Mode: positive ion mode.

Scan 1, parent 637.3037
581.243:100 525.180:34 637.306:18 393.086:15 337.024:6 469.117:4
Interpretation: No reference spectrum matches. Formula candidates: C29H49O15+ 0.45. Losses from the precursor: C4H8 to 581.243. Retention time: 8.4 min.

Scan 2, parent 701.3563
401.209:100[C20H34O6P+] 245.094:23[C11H18O4P+] 241.063:14[C11H14O4P+] 701.358:7[C35H59O10P2+ (precursor)] 189.031:5[C7H10O4P+] 371.198:4 301.156:3
Interpretation: Ion formula probably C35H59O10P2+. (p = 0.75). Retention time: 8.5 min.

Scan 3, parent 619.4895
619.490:100[C36H68NaO6+ (precursor)] 339.251:68[C18H36NaO4+] 337.236:3[C18H34NaO4+]
Interpretation: Ion formula probably C36H68NaO6+. (p = 0.84). Retention time: 8.6 min.

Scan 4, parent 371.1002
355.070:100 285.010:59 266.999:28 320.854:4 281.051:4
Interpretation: Likely siloxane background ion. A better scan would help confirm this. (p = 0.93). Retention time: 8.6 min.

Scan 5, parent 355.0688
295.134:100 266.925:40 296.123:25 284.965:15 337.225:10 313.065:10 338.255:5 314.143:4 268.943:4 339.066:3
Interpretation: Likely siloxane background ion. A better scan would help confirm this. (p = 0.93). Retention time: 8.6 min.

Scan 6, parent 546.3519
146.982:100[C2H5NaO4P+] 487.280:96[C23H45NaO7P+] 341.305:65[C21H41O3+] 546.353:21[C26H54NNaO7P+ (precursor)] 363.287:3
Interpretation: Probably LPC 18:0, C26H54NO7P, as [M+Na]+. (p = 0.74). Retention time: 8.7 min.

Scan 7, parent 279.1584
149.023:100[C8H5O3+] 229.924:15 95.085:6[C7H11+] 239.921:4
Interpretation: Tentatively Dibutyl phthalate, CCCCOC(=O)c1ccccc1C(=O)OCCCC or a related isomer (C16H22O4, [M+H]+). Class: Benzene and substituted derivatives. (p = 0.50). Retention time: 8.7 min.
Candidates for C16H22O4 [M+H]+, with the chance of each: 50% Dibutyl phthalate, CCCCOC(=O)c1ccccc1C(=O)OCCCC; 7% Diisobutyl phthalate, CC(C)COC(=O)c1ccccc1C(=O)OCC(C)C; 5% MEHP, CCCCC(CC)COC(=O)c1ccccc1C(=O)O; 38% none of these

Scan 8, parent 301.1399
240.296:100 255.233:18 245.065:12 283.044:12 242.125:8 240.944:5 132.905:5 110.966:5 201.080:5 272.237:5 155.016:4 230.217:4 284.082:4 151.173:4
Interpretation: Ion formula probably C16H22NaO4+. A better scan would help confirm this. Some main peaks are unassigned, so the spectrum may be mixed. Retention time: 8.7 min.

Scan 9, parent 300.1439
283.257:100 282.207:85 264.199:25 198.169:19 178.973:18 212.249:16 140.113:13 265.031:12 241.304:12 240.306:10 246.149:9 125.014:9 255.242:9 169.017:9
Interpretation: Ion formula probably C15H18N5O2+. A better scan would help confirm this. Some main peaks are unassigned, so the spectrum may be mixed. Retention time: 8.7 min.

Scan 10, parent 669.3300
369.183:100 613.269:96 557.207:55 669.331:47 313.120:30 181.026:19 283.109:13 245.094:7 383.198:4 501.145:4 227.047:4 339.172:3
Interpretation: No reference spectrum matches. Formula candidates: C34H55O9P2+ 0.14. Losses from the precursor: C4H8 to 613.269. Retention time: 8.8 min.

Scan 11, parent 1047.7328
524.371:100 184.073:99[C5H15NO4P+] 104.107:55[C5H14NO+] 525.374:22 506.360:18 507.364:4 185.077:4 258.110:3
Interpretation: Composition C52H109N2O14P2+; not identified further. Class: Glycerophospholipids. (p = 0.99). Retention time: 9.1 min.

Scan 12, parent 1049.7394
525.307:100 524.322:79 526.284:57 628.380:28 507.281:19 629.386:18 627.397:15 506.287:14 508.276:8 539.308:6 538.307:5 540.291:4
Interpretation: Ion formula probably C52H109N2O14P2+. What was isolated is the M+2 isotope of that ion. Retention time: 9.1 min.

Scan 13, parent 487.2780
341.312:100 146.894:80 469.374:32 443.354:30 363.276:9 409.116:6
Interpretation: Ion formula probably C23H45NaO7P+. A better scan would help confirm this. Some main peaks are unassigned, so the spectrum may be mixed. Retention time: 9.1 min.

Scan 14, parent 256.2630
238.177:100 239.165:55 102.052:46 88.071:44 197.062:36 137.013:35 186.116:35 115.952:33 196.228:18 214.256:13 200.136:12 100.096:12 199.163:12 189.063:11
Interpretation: Ion formula probably C16H34NO+. A better scan would help confirm this. Some main peaks are unassigned, so the spectrum may be mixed. Retention time: 9.2 min.

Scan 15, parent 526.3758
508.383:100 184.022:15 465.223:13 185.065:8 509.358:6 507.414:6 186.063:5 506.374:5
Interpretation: Ion formula probably C26H55NO7P+. What was isolated is the M+2 isotope of that ion. Retention time: 9.3 min.

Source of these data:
Sample origin: Homo sapiens
MS platform: LTQ Velos ETD
This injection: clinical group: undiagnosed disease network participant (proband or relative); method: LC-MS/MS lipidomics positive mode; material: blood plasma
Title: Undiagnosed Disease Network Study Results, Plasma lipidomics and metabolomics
